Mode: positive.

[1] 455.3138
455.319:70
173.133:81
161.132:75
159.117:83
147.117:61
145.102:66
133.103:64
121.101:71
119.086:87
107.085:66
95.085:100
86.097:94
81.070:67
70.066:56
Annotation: Small ions: 173.133 C13H17+, 161.132 C12H17+, 147.117 C11H15+, 145.102 C11H13+, 121.101 C9H13+, 119.086 C9H11+, 107.085 C8H11+, 95.085 C7H11+, 86.097 C5H12N+, 81.070 C6H9+, 70.066 C4H8N+. No confident formula. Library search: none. RT 213 s.

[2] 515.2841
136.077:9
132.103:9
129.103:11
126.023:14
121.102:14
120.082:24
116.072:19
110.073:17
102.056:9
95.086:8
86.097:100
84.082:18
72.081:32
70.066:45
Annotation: Small ions: 132.103 C6H14NO2+, 121.102 C9H13+, 116.072 C5H10NO2+, 102.056 C4H8NO2+, 95.086 C7H11+, 86.097 C5H12N+, 84.082 C5H10N+, 72.081 C4H10N+, 70.066 C4H8N+. No confident formula. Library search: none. RT 214 s.

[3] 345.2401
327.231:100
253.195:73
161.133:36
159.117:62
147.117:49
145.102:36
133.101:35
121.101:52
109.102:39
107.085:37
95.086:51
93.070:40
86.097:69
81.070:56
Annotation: Mass differences fit H2O to 327.231. Small ions: 161.133 C12H17+, 147.117 C11H15+, 145.102 C11H13+, 133.101 C10H13+, 121.101 C9H13+, 109.102 C8H13+, 95.086 C7H11+, 93.070 C7H9+, 86.097 C5H12N+, 81.070 C6H9+. No confident formula. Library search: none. RT 214 s.

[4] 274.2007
165.055:100
149.062:60
147.119:38
147.044:61
145.103:37
144.045:50
137.060:77 C8H9O2+
133.101:47 C10H13+
121.065:43 C8H9O+
119.087:40 C9H11+
107.086:42 C8H11+
105.070:42 C8H9+
95.086:43 C7H11+
81.071:41 C6H9+
Annotation: Best ion formula, uncertain: C14H28NO4+. A better scan would help confirm this. RT 214 s.

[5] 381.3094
364.306:10
363.301:46 C22H39N2O2+
346.281:15
292.226:7 C18H30NO2+
229.195:10
120.081:15 C8H10N+
98.060:10 C5H8NO+
95.086:11 C7H11+
89.107:69 C4H13N2+
86.097:10 C5H12N+
81.070:10 C6H9+
72.081:100 C4H10N+
70.066:8 C4H8N+
67.055:8 C5H7+
Annotation: Ion C22H41N2O3+, likely [M+H]+ of C22H40N2O3; structure open. RT 215 s.
Ranked candidates for C22H40N2O3 [M+H]+: CCCCCC(O)C=CC1CCC(=O)C1CCCCC(=O)NCCCCN (in silico) 0.11; other 0.89

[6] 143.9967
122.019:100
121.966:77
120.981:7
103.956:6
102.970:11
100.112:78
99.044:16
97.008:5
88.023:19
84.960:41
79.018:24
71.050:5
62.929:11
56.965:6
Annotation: Reads as inorganic or metal-containing ion. A better scan would help confirm this. RT 215 s.

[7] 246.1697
230.147:18
229.143:100 C12H21O4+
175.114:5
165.127:19 C11H17O+
157.101:5 C12H13+
148.120:5
147.117:31 C11H15+
124.087:16
123.117:6 C9H15+
119.086:4 C9H11+
105.070:5 C8H9+
91.054:4 C7H7+
86.096:10
81.070:8 C6H9+
Annotation: Tentatively the lipid FA 12:2;O2 (C12H20O4, [M+NH4]+). RT 215 s.

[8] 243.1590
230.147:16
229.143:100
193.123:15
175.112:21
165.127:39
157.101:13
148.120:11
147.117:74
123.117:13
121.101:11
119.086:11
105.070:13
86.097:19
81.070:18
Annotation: Small ions: 123.117 C9H15+, 121.101 C9H13+, 86.097 C5H12N+, 81.070 C6H9+. No confident formula. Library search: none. RT 216 s.

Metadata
Organism or sample type: Mus musculus
Acquired on: Q-Exactive
Preparation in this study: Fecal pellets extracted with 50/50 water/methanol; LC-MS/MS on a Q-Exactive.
Extract: 50/50 water/methanol
Dose: 8 weeks
Genotype: LDLR knockout
Treatment: intermittent hypoxia (IHH)
Material: feces
Medium: high-fat diet
Time: collection 1
Cage: 1
Latitude and longitude as deposited: 32.84 N, 117.26 W
Setting: In chamber
Data set: Mouse Fecal Metabolites
Accession: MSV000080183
